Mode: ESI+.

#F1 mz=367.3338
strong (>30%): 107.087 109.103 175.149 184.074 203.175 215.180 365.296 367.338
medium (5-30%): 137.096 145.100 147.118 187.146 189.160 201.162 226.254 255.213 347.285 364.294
Fragments with one fitting formula: 147.118 C11H15+. tR 5.7 min.

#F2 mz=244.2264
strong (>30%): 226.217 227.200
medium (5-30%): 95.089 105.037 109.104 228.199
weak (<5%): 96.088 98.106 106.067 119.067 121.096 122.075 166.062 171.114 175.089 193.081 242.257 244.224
Mass differences fit NH3 to 227.200, H2O to 226.217. Candidate ion formulas, none certain: C14H30NO2+, score 0.93. If right, neutral C14H29NO2, [M+H]+. Assuming C14H30NO2+: main product ions: 227.200 C14H27O2+, 226.217 C14H28NO+. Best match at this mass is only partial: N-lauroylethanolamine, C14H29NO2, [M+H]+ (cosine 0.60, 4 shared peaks). tR 5.4 min.

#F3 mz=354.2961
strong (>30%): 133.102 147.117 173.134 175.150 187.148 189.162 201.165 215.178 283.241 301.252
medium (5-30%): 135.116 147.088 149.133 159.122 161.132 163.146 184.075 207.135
Fragments with one fitting formula: 149.133 C11H17+, 147.117 C11H15+, 133.102 C10H13+. tR 5.6 min.

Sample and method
Source given for the study: animalia
Mass spectrometer: maXis
Preparation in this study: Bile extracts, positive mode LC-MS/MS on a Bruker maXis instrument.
Method: positive mode LC-MS/MS, maXis
Material: bile
Dataset: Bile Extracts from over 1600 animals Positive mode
Keywords: Bile Acids, Animals, Bile Salts
